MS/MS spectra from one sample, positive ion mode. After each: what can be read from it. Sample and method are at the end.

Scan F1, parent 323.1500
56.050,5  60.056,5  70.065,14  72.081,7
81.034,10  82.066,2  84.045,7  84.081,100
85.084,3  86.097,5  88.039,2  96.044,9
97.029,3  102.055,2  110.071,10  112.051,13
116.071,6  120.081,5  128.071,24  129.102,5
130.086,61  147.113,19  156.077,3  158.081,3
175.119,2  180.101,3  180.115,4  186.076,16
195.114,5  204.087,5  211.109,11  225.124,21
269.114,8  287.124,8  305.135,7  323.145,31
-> Small ions: 147.113 C6H15N2O2+, 130.086 C6H12NO2+, 128.071 C6H10NO2+, 116.071 C5H10NO2+, 110.071 C5H8N3+, 86.097 C5H12N+, 84.081 C5H10N+, 84.045 C4H6NO+, 81.034 C5H5O+, 72.081 C4H10N+, 70.065 C4H8N+. Commonly read as 84.081 (lysine or pipecolate immonium), though other structures fit. Tentative formulas, best first: C18H19N4O2+, score 0.09. RT = 19 s

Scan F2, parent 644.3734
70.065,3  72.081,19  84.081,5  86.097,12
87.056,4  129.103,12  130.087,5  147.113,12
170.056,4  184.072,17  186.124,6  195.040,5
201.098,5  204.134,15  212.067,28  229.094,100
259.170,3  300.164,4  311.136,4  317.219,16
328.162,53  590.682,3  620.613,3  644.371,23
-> Small ions: 147.113 C6H15N2O2+, 130.087 C6H12NO2+, 129.103 C6H13N2O+, 86.097 C5H12N+, 84.081 C5H10N+, 72.081 C4H10N+. RT = 29 s

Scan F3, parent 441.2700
72.081,27(C4H10N+)  86.097,12(C5H12N+)  119.143,7  120.081,10(C8H10N+)
128.107,17(C7H14NO+)  141.888,7  147.044,7(C9H7O2+)  162.057,7
206.119,11  253.176,8(C10H25N2O5+)  269.152,10  441.270,100(C21H37N4O6+ precursor)
-> Tentative composition C21H37N4O6+. This ion alone may not settle the call. Confidence 0.54. RT = 85 s

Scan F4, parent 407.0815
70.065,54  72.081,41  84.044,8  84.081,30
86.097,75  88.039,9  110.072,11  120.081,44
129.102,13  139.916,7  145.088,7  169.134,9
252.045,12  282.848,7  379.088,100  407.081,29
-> Losses from the precursor: CO to 379.088. Small ions: 169.134 C9H17N2O+, 120.081 C8H10N+, 88.039 C3H6NO2+, 86.097 C5H12N+, 84.081 C5H10N+, 84.044 C4H6NO+, 72.081 C4H10N+, 70.065 C4H8N+. Commonly read as 120.081 (phenylalanine immonium), 86.097 (leucine or isoleucine immonium), 84.081 (lysine or pipecolate immonium), though other structures fit. Tentative formulas, best first: C20H15N4O4S+, score 0.12. RT = 134 s

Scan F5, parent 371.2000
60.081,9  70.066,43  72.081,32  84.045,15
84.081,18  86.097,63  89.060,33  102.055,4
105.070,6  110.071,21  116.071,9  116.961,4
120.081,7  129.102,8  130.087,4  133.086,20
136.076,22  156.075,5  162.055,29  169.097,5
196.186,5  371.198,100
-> Small ions: 136.076 C8H10NO+, 133.086 C6H13O3+, 130.087 C6H12NO2+, 120.081 C8H10N+, 116.071 C5H10NO2+, 110.071 C5H8N3+, 105.070 C8H9+, 102.055 C4H8NO2+, 89.060 C4H9O2+, 86.097 C5H12N+, 84.081 C5H10N+, 84.045 C4H6NO+, 72.081 C4H10N+, 70.066 C4H8N+, 60.081 C3H10N+. Commonly read as 136.076 (tyrosine immonium), 133.086 (polyethylene glycol unit), 110.071 (histidine immonium), though other structures fit. Tentative formulas, best first: C18H31N2O4S+, score 0.27. RT = 143 s

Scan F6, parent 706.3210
64.057,4  70.066,100(C4H8N+)  72.081,5(C4H10N+)  84.045,11(C4H6NO+)
101.071,18(C4H9N2O+)  116.071,26(C5H10NO2+)  136.076,11(C8H10NO+)  146.889,4
175.087,10(C10H11N2O+)  213.125,5  246.120,5(C8H16N5O4+)  247.108,6(C13H15N2O3+)
264.134,10(C13H18N3O3+)  272.140,21(C15H18N3O2+)  279.132,6  282.125,6(C16H16N3O2+)
300.134,38(C16H18N3O3+)  301.976,5  313.129,5  330.392,5
358.872,6  409.773,5  428.194,29  451.076,5
514.870,5
-> Ion C35H44N7O9+, likely [M+H]+ of C35H43N7O9; structure open. Confidence 0.89. RT = 145 s.
Ranked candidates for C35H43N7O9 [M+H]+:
23% NC(=O)CCC(NC(=O)C(Cc1c[nH]c2ccc(O)cc12)NC(=O)C1CCCN1)C(=O)NC(Cc1ccc(O)cc1)C(=O)N1CCCC1C(=O)O (in silico)
77% other

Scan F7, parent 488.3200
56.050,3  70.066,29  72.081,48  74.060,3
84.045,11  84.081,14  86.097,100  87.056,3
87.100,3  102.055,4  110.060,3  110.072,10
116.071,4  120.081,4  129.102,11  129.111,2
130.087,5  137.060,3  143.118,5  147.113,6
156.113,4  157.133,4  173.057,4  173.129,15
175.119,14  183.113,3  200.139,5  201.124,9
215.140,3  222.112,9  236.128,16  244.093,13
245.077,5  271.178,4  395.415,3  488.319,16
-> Small ions: 173.129 C8H17N2O2+, 147.113 C6H15N2O2+, 86.097 C5H12N+, 84.081 C5H10N+, 84.045 C4H6NO+, 72.081 C4H10N+, 70.066 C4H8N+. Commonly read as 86.097 (leucine or isoleucine immonium), 70.066 (proline immonium), though other structures fit. RT = 158 s

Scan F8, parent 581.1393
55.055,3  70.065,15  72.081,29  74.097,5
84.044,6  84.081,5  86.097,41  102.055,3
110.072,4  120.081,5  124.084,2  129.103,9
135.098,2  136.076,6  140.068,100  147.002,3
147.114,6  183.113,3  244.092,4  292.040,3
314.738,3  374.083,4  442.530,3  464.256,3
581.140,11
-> Small ions: 129.103 C6H13N2O+, 86.097 C5H12N+, 84.044 C4H6NO+, 74.097 C4H12N+, 72.081 C4H10N+, 70.065 C4H8N+. Commonly read as 86.097 (leucine or isoleucine immonium), 70.065 (proline immonium), though other structures fit. RT = 159 s

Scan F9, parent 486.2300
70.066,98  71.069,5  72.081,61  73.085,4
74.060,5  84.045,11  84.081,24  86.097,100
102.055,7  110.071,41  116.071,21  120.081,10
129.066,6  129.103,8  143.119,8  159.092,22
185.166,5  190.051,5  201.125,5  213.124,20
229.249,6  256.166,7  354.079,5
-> Small ions: 159.092 C10H11N2+, 143.119 C7H15N2O+, 129.103 C6H13N2O+, 129.066 C5H9N2O2+, 120.081 C8H10N+, 116.071 C5H10NO2+, 102.055 C4H8NO2+, 86.097 C5H12N+, 84.081 C5H10N+, 84.045 C4H6NO+, 74.060 C3H8NO+, 72.081 C4H10N+, 70.066 C4H8N+. Commonly read as 159.092 (tryptophan immonium), 86.097 (leucine or isoleucine immonium), 84.081 (lysine or pipecolate immonium), though other structures fit. Tentative formulas, best first: C18H36N3O12+, score 0.41. RT = 175 s

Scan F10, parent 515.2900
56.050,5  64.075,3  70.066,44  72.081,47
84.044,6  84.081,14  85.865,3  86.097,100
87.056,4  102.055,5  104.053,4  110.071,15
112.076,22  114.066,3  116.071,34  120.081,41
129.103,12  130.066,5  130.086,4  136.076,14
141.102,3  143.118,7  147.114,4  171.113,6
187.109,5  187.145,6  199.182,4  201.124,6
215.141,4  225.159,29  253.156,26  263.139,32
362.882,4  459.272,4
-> Small ions: 143.118 C7H15N2O+, 136.076 C8H10NO+, 129.103 C6H13N2O+, 120.081 C8H10N+, 116.071 C5H10NO2+, 112.076 C6H10NO+, 110.071 C5H8N3+, 86.097 C5H12N+, 84.081 C5H10N+, 84.044 C4H6NO+, 72.081 C4H10N+, 70.066 C4H8N+. Commonly read as 120.081 (phenylalanine immonium), 110.071 (histidine immonium), 86.097 (leucine or isoleucine immonium), though other structures fit. Tentative formulas, best first: C32H39N2O4+, score 0.36. RT = 184 s

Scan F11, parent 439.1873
60.038,6  70.066,68(C4H8N+)  72.081,83(C4H10N+)  84.045,12(C4H6NO+)
84.081,24(C5H10N+)  86.097,100(C5H12N+)  88.039,9(C3H6NO2+)  107.049,9(C7H7O+)
110.071,34  116.071,12(C5H10NO2+)  119.049,6(C8H7O+)  120.081,31(C8H10N+)
129.102,8(C6H13N2O+)  147.045,13(C9H7O2+)  151.061,6  169.133,6(C9H17N2O+)
201.055,44(C12H9O3+)  204.102,27(C12H14NO2+)  243.817,6  256.061,33(C14H10NO4+)
281.923,7  291.065,8(C18H11O4+)  292.202,11  298.108,8(C17H16NO4+)
323.093,55(C19H15O5+)  395.260,7  422.161,37(C24H24NO6+ (loss of NH3))  439.185,55(C24H27N2O6+ precursor)
-> Ion C24H27N2O6+, likely [M+H]+ of C24H26N2O6; structure open. A better scan would help confirm this. Confidence 0.72. RT = 186 s

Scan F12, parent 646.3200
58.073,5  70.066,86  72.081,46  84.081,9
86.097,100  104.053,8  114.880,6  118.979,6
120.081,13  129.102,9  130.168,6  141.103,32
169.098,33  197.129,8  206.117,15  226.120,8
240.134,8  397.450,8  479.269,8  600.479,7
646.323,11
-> Small ions: 169.098 C8H13N2O2+, 141.103 C7H13N2O+, 129.102 C6H13N2O+, 120.081 C8H10N+, 86.097 C5H12N+, 84.081 C5H10N+, 72.081 C4H10N+, 70.066 C4H8N+. Commonly read as 86.097 (leucine or isoleucine immonium), 70.066 (proline immonium), though other structures fit. RT = 201 s

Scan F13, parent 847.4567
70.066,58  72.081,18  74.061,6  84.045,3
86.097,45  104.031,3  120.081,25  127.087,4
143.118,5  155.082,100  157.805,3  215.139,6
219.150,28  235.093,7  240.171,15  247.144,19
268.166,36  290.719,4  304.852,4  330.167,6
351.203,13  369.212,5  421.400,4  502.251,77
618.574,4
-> Small ions: 155.082 C7H11N2O2+, 143.118 C7H15N2O+, 120.081 C8H10N+, 86.097 C5H12N+, 74.061 C3H8NO+, 72.081 C4H10N+, 70.066 C4H8N+. Commonly read as 120.081 (phenylalanine immonium), 86.097 (leucine or isoleucine immonium), 70.066 (proline immonium), though other structures fit. RT = 206 s

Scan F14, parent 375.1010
70.065,4(C4H8N+)  86.097,3  216.102,18(C13H14NO2+)  228.048,100(C13H10NOS+)
229.051,7  274.053,22(C14H12NO3S+)  312.196,3  339.232,5
356.269,3  357.091,6(C18H17N2O4S+ (loss of H2O))  375.102,4(C18H19N2O5S+ precursor)
-> Ion C18H19N2O5S+, likely [M+H]+ of C18H18N2O5S; structure open. Confidence 0.87. RT = 250 s

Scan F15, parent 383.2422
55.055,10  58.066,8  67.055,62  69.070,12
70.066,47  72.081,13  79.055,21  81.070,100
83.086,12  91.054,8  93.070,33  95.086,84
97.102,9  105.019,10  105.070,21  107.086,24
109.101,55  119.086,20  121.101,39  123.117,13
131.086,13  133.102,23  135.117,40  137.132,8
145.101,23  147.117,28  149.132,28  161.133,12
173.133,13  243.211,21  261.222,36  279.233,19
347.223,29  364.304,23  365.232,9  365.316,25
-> Small ions: 173.133 C13H17+, 161.133 C12H17+, 149.132 C11H17+, 147.117 C11H15+, 145.101 C11H13+, 137.132 C10H17+, 135.117 C10H15+, 133.102 C10H13+, 131.086 C10H11+, 123.117 C9H15+, 121.101 C9H13+, 119.086 C9H11+, 109.101 C8H13+, 107.086 C8H11+, 105.070 C8H9+, 105.019 C3H5O4+, 97.102 C7H13+, 95.086 C7H11+, 93.070 C7H9+, 91.054 C7H7+, 83.086 C6H11+, 81.070 C6H9+, 79.055 C6H7+, 72.081 C4H10N+, 70.066 C4H8N+, 69.070 C5H9+, 67.055 C5H7+, 58.066 C3H8N+, 55.055 C4H7+. Commonly read as 70.066 (proline immonium), though other structures fit. RT = 266 s

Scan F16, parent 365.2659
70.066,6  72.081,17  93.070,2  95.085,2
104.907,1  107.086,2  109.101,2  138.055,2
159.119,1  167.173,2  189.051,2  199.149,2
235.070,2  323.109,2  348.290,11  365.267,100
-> Small ions: 138.055 C7H8NO2+, 109.101 C8H13+, 107.086 C8H11+, 95.085 C7H11+, 93.070 C7H9+, 72.081 C4H10N+, 70.066 C4H8N+. Commonly read as 70.066 (proline immonium), though other structures fit. RT = 269 s

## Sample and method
Sample origin: Mus musculus
MS platform: Q Exactive
Preparation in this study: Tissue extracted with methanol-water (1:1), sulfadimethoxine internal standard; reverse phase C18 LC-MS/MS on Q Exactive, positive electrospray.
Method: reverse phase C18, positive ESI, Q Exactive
Extract: methanol-water (1:1)
Data set: ABX 3D Mouse Plates 1-16
